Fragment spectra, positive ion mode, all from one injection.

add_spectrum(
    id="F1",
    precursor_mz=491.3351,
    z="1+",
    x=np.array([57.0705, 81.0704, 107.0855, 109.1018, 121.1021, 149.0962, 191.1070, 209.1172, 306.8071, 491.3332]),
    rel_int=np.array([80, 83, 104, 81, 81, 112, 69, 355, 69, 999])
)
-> Fragments with one fitting formula: 149.0962 C10H13O+, 107.0855 C8H11+. Candidate ion formulas, none certain: C29H47O6+, score 0.10. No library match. Retention 469 s.

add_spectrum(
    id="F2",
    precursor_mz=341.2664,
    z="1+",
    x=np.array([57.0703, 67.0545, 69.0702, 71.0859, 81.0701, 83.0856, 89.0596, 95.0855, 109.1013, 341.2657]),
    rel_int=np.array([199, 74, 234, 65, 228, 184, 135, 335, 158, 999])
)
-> Tentatively Triethylene Glycol Monododecyl Ether, CCCCCCCCCCCCOCCOCCOCCO or a related isomer (C18H38O4, [M+Na]+). Another ion of the same compound would help confirm this. Estimated probability 0.54. Retention 429 s.
Peak assignments: 341.2657 C18H38NaO4+ precursor; 109.1013 C8H13+; 95.0855 C7H11+; 83.0856 C6H11+; 81.0701 C6H9+; 71.0859 C5H11+; 69.0702 C5H9+; 67.0545 C5H7+; 57.0703 C4H9+

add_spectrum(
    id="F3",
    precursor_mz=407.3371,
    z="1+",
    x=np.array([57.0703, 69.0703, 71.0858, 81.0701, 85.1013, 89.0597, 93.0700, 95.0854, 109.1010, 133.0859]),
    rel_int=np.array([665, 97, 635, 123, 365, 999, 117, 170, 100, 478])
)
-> [M+H]+ of C22H46O6; probably Laureth-5, CCCCCCCCCCCCOCCOCCOCCOCCOCCO or a near isomer. Class: Organooxygen compounds. Estimated probability 0.79. Retention 402 s.
Chance of each structure for C22H46O6 [M+H]+: Laureth-5, CCCCCCCCCCCCOCCOCCOCCOCCOCCO (0.79); other (0.21)
Peak assignments: 109.1010 C8H13+; 95.0854 C7H11+; 93.0700 C7H9+; 85.1013 C6H13+; 81.0701 C6H9+; 71.0858 C5H11+; 69.0703 C5H9+; 57.0703 C4H9+

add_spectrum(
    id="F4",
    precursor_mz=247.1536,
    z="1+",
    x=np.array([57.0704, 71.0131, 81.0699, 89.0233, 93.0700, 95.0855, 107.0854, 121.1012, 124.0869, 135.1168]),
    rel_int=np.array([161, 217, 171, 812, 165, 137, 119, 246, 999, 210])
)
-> Ion C12H23O5+, likely [M+H]+ of C12H22O5; structure open. Estimated probability 0.89. Retention 435 s.
Chance of each structure for C12H22O5 [M+H]+: dibutyl (s)-malate, CCCCOC(=O)CC(O)C(=O)OCCCC (0.26); other (0.74)
Peak assignments: 135.1168 C10H15+; 107.0854 C8H11+; 95.0855 C7H11+; 93.0700 C7H9+; 89.0233 C3H5O3+; 81.0699 C6H9+; 71.0131 C3H3O2+; 57.0704 C4H9+

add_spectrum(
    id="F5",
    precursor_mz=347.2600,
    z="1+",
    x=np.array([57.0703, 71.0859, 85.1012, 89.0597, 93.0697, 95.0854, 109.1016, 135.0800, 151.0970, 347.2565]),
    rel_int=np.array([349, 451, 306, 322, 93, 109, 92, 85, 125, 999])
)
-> Fragments with one fitting formula: 109.1016 C8H13+, 95.0854 C7H11+, 93.0697 C7H9+, 89.0597 C4H9O2+, 85.1012 C6H13+, 71.0859 C5H11+, 57.0703 C4H9+. Often a marker: 89.0597 (polyethylene glycol unit); isomers are possible. Formula: undetermined. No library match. Retention 445 s.

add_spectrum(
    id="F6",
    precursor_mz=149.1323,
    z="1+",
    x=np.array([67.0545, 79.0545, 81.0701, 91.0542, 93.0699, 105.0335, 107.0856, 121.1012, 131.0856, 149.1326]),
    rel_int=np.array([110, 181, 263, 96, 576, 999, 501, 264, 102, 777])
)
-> Ion formula C11H17+; adduct and structure open. Possibly formed in the source. Estimated probability 1.00. Retention 418 s.
Peak assignments: 149.1326 C11H17+ precursor; 107.0856 C8H11+ loss of C3H6; 93.0699 C7H9+ loss of C4H8; 91.0542 C7H7+ loss of C4H10; 81.0701 C6H9+ loss of C5H8; 79.0545 C6H7+ loss of C5H10; 67.0545 C5H7+ loss of C6H10

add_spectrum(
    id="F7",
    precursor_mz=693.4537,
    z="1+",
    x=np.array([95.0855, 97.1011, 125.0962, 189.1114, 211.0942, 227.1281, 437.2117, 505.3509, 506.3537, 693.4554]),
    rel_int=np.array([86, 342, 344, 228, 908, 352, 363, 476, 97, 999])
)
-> Best ion formula, uncertain: C37H66NaO10+. Retention 531 s.
Peak assignments: 693.4554 C37H66NaO10+ precursor; 227.1281 C12H19O4+; 211.0942 C9H16NaO4+; 189.1114 C9H17O4+; 97.1011 C7H13+; 95.0855 C7H11+

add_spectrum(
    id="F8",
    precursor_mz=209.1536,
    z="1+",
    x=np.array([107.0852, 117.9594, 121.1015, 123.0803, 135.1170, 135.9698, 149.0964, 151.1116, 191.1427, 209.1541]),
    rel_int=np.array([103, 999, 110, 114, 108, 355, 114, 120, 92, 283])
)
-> Ion C13H21O2+, likely [M+H]+ of C13H20O2; structure open. Retention 472 s.

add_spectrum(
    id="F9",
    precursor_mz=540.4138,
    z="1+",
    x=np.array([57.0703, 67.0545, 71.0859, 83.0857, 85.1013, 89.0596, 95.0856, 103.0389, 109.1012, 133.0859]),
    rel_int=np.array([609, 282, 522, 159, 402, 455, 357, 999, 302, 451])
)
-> Fragments with one fitting formula: 133.0859 C6H13O3+, 109.1012 C8H13+, 103.0389 C4H7O3+, 95.0856 C7H11+, 89.0596 C4H9O2+, 85.1013 C6H13+, 83.0857 C6H11+, 71.0859 C5H11+, 67.0545 C5H7+, 57.0703 C4H9+. Often a marker: 133.0859 (polyethylene glycol unit), 89.0596 (polyethylene glycol unit); isomers are possible. Formula: undetermined. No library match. Retention 428 s.

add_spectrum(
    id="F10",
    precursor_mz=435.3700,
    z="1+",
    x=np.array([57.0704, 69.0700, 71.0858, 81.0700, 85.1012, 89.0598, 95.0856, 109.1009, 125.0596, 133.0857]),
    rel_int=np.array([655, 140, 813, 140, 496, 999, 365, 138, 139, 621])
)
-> Fragments with one fitting formula: 133.0857 C6H13O3+, 125.0596 C7H9O2+, 109.1009 C8H13+, 95.0856 C7H11+, 89.0598 C4H9O2+, 85.1012 C6H13+, 81.0700 C6H9+, 71.0858 C5H11+, 69.0700 C5H9+. Often a marker: 133.0857 (polyethylene glycol unit), 89.0598 (polyethylene glycol unit); isomers are possible. Formula: undetermined. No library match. Retention 441 s.

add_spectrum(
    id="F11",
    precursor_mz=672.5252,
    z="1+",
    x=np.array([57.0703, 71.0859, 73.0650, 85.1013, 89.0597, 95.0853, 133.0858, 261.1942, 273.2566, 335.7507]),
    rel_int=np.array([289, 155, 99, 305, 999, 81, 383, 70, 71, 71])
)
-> Tentatively CCCCCCCCCCCCCCOCCOCCOCCOCCOCCOCCOCCOCCOCCOCCO or a related isomer (C34H70O11, [M+NH4]+). Class: Organooxygen compounds. Estimated probability 0.57. Retention 465 s.
Chance of each structure for C34H70O11 [M+NH4]+: CCCCCCCCCCCCCCOCCOCCOCCOCCOCCOCCOCCOCCOCCOCCO (0.57); other (0.43)
Peak assignments: 133.0858 C6H13O3+; 95.0853 C7H11+; 89.0597 C4H9O2+; 85.1013 C6H13+; 73.0650 C4H9O+; 71.0859 C5H11+; 57.0703 C4H9+

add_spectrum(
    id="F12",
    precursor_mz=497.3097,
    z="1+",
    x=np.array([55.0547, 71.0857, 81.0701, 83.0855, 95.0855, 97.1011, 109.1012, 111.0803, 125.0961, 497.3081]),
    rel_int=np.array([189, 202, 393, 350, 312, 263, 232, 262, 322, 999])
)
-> Candidate ion formulas, none certain: C27H45O8+, score 0.76. If C27H45O8+: peaks explained: 111.0803 C7H11O+, 109.1012 C8H13+, 97.1011 C7H13+, 95.0855 C7H11+, 83.0855 C6H11+, 81.0701 C6H9+, 71.0857 C5H11+, 55.0547 C4H7+. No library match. Retention 385 s.

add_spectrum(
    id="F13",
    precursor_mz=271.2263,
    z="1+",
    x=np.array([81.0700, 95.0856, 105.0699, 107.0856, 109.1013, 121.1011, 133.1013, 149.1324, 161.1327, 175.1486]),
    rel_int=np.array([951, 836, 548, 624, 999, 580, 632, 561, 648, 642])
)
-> Ion C16H31O3+, likely [M+H]+ of C16H30O3; structure open. Estimated probability 0.84. Retention 386 s.
Peak assignments: 175.1486 C13H19+ loss of C3H12O3; 149.1324 C11H17+; 133.1013 C10H13+; 109.1013 C8H13+; 107.0856 C8H11+; 105.0699 C8H9+; 95.0856 C7H11+; 81.0700 C6H9+

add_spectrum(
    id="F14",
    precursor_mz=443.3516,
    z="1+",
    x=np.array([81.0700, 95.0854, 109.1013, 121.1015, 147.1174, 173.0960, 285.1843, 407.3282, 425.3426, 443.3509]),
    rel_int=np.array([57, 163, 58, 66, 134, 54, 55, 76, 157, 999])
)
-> Ion formula C29H47O3+; adduct and structure open. This scan alone may not settle the call. Estimated probability 0.97. Retention 458 s.
Peak assignments: 443.3509 C29H47O3+ precursor; 425.3426 C29H45O2+ loss of H2O; 285.1843 C19H25O2+; 173.0960 C12H13O+; 147.1174 C11H15+; 109.1013 C8H13+; 95.0854 C7H11+; 81.0700 C6H9+

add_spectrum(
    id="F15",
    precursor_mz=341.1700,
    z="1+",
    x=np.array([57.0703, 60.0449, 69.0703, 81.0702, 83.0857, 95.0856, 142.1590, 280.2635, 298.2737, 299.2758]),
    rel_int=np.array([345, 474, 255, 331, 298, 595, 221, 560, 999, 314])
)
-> Fragments with one fitting formula: 142.1590 C9H20N+, 95.0856 C7H11+, 83.0857 C6H11+, 81.0702 C6H9+, 69.0703 C5H9+, 60.0449 C2H6NO+, 57.0703 C4H9+. Formula: undetermined. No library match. Retention 436 s.

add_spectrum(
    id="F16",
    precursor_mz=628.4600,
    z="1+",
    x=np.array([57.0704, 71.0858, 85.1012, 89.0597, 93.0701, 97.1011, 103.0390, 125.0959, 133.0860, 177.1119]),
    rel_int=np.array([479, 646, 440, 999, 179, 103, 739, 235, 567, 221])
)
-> Tentatively CCCCCCCCCCCCCOCCOCCOCCOCCOCCOCCOCCOCCOCC(=O)O or a related isomer (C31H62O11, [M+NH4]+). Class: Carboxylic acids and derivatives. Estimated probability 0.55. Retention 431 s.
Chance of each structure for C31H62O11 [M+NH4]+: CCCCCCCCCCCCCOCCOCCOCCOCCOCCOCCOCCOCCOCC(=O)O (0.55); other (0.45)
Peak assignments: 177.1119 C8H17O4+; 133.0860 C6H13O3+; 103.0390 C4H7O3+; 97.1011 C7H13+; 93.0701 C7H9+; 89.0597 C4H9O2+; 85.1012 C6H13+; 71.0858 C5H11+; 57.0704 C4H9+

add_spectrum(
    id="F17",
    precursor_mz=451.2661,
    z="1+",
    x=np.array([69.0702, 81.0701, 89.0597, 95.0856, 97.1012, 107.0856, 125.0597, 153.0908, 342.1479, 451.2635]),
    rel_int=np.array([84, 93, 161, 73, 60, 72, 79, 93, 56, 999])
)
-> Fragments with one fitting formula: 125.0597 C7H9O2+, 107.0856 C8H11+, 97.1012 C7H13+, 95.0856 C7H11+, 89.0597 C4H9O2+, 81.0701 C6H9+, 69.0702 C5H9+. Often a marker: 89.0597 (polyethylene glycol unit); isomers are possible. Candidate ion formulas, none certain: C23H40NaO7+, score 0.47. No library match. Retention 459 s.

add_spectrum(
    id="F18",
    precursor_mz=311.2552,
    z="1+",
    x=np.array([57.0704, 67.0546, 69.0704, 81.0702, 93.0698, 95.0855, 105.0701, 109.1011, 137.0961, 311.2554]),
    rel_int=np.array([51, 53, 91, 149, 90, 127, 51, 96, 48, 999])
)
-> Fragments with one fitting formula: 109.1011 C8H13+, 105.0701 C8H9+, 95.0855 C7H11+, 93.0698 C7H9+, 81.0702 C6H9+, 69.0704 C5H9+, 67.0546 C5H7+, 57.0704 C4H9+. Formula: undetermined. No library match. Retention 425 s.

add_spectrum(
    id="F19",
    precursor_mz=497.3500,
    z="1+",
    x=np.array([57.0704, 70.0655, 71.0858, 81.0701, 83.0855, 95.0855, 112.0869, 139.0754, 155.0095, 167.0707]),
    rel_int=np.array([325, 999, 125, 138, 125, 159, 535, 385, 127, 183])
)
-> Fragments with one fitting formula: 167.0707 C9H11O3+, 139.0754 C8H11O2+, 112.0869 C5H10N3+, 95.0855 C7H11+, 83.0855 C6H11+, 81.0701 C6H9+, 71.0858 C5H11+, 70.0655 C4H8N+. Often a marker: 70.0655 (proline immonium); isomers are possible. Formula: undetermined. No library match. Retention 476 s.

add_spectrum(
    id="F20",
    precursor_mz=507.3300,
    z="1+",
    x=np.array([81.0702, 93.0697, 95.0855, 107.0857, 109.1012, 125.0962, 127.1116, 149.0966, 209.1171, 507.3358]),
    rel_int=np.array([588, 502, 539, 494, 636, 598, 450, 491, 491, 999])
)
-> Fragments with one fitting formula: 127.1116 C8H15O+, 109.1012 C8H13+, 107.0857 C8H11+, 95.0855 C7H11+, 93.0697 C7H9+, 81.0702 C6H9+. Candidate ion formulas, none certain: C29H47O7+, score 0.26. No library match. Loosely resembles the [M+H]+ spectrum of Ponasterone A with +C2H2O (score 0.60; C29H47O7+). Retention 403 s.

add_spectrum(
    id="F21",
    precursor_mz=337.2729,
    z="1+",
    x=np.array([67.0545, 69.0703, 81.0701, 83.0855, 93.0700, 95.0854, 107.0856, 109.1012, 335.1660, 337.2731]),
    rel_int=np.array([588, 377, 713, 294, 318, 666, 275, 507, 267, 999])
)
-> A weak lead: MG 18:2, C21H38O4, [M+H-H2O]+. Estimated probability 0.69. Retention 418 s.
Peak assignments: 337.2731 C21H37O3+ precursor; 109.1012 C8H13+; 107.0856 C8H11+; 95.0854 C7H11+; 93.0700 C7H9+; 83.0855 C6H11+; 81.0701 C6H9+; 69.0703 C5H9+; 67.0545 C5H7+

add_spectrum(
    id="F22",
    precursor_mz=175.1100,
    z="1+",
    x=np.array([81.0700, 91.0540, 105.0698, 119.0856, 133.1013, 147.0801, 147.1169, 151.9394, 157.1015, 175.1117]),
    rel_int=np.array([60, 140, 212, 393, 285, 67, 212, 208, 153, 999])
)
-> Ion C12H15O+, likely [M+H]+ of C12H14O; structure open. Estimated probability 0.85. Retention 442 s.
Peak assignments: 175.1117 C12H15O+ precursor; 157.1015 C12H13+ loss of H2O; 147.1169 C11H15+ loss of CO; 147.0801 C10H11O+ loss of C2H4; 133.1013 C10H13+ loss of C2H2O; 119.0856 C9H11+ loss of C3H4O; 105.0698 C8H9+ loss of C4H6O; 91.0540 C7H7+ loss of C5H8O; 81.0700 C6H9+ loss of C6H6O

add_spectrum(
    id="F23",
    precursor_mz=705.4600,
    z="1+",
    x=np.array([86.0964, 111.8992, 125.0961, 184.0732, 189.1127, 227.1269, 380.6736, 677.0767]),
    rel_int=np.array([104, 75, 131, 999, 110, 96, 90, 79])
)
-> Fragments with one fitting formula: 86.0964 C5H12N+. Formula: undetermined. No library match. Retention 472 s.

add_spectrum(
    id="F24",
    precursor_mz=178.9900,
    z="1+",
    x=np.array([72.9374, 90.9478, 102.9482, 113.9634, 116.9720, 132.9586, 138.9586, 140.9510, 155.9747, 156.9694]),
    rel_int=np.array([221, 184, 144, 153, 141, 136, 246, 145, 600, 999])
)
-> Likely inorganic or metal-containing ion. Estimated probability 0.80. Retention 717 s.

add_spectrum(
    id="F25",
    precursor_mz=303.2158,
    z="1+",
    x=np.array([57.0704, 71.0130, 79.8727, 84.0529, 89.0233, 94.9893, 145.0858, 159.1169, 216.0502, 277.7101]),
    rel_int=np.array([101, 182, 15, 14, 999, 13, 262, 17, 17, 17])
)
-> [M+H]+ of C16H30O5; best candidate, uncertain: dibutyl 2-butoxybutanedioate, CCCCOC(=O)CC(OCCCC)C(=O)OCCCC. Estimated probability 0.60. Retention 435 s.
Chance of each structure for C16H30O5 [M+H]+: dibutyl 2-butoxybutanedioate, CCCCOC(=O)CC(OCCCC)C(=O)OCCCC (0.60); bis(2-methylpropyl) 2-(2-methylpropoxy)butanedioate, CC(C)COC(=O)CC(OCC(C)C)C(=O)OCC(C)C (0.09); other (0.31)
Peak assignments: 145.0858 C7H13O3+; 89.0233 C3H5O3+; 71.0130 C3H3O2+; 57.0704 C4H9+

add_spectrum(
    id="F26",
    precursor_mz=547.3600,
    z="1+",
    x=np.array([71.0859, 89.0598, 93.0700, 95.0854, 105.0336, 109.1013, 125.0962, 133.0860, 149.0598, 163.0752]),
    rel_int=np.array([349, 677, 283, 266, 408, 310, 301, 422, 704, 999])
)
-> Fragments with one fitting formula: 133.0860 C6H13O3+, 109.1013 C8H13+, 95.0854 C7H11+, 93.0700 C7H9+, 89.0598 C4H9O2+, 71.0859 C5H11+. Often a marker: 133.0860 (polyethylene glycol unit), 89.0598 (polyethylene glycol unit); isomers are possible. Candidate ion formulas, none certain: C30H52NaO7+, score 0.28. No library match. Retention 387 s.

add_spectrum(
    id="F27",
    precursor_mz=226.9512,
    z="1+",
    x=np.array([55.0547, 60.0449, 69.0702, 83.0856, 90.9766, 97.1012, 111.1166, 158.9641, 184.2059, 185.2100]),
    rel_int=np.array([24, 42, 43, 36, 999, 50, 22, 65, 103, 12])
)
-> Probably not a sample metabolite as such: salt cluster ion, C3HO4F3Na3+. Estimated probability 0.97. Retention 709 s.

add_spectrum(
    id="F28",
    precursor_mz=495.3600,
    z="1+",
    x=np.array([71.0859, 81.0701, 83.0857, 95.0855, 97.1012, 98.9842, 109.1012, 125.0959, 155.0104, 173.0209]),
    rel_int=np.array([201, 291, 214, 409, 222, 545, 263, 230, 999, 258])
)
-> Fragments with one fitting formula: 109.1012 C8H13+, 97.1012 C7H13+, 95.0855 C7H11+, 83.0857 C6H11+, 81.0701 C6H9+, 71.0859 C5H11+. Formula: undetermined. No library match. Retention 431 s.

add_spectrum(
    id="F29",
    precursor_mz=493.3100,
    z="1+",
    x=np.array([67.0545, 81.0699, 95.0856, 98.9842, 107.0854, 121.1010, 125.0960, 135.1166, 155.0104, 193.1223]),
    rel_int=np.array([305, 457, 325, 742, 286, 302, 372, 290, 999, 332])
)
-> Fragments with one fitting formula: 135.1166 C10H15+, 107.0854 C8H11+, 95.0856 C7H11+, 81.0699 C6H9+, 67.0545 C5H7+. Formula: undetermined. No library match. Retention 385 s.

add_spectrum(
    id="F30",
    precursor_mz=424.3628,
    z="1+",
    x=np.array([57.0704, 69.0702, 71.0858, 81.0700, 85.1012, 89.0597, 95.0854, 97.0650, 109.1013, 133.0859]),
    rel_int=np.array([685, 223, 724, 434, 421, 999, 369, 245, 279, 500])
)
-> Best ion formula, uncertain: C22H50NO6+. Another ion of the same compound would help confirm this. Estimated probability 0.72. Retention 402 s.
Peak assignments: 109.1013 C8H13+; 97.0650 C6H9O+; 95.0854 C7H11+; 85.1012 C6H13+; 81.0700 C6H9+; 71.0858 C5H11+; 69.0702 C5H9+; 57.0704 C4H9+

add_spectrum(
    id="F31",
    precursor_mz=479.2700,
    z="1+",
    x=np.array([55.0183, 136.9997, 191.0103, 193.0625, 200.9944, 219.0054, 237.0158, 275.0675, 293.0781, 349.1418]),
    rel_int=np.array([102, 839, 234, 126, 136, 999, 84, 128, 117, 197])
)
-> Fragments with one fitting formula: 55.0183 C3H3O+. Formula: undetermined. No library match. Retention 430 s.

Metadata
Source: Homo sapiens
Instrument: Q Exactive
Sample: time: visit 2; method: C18 reverse phase, positive mode, Q Exactive; extract: ethanol-water (9:1); material: stool; treatment: sleep restriction/sleep loss
Study: ONR Primary - Stool
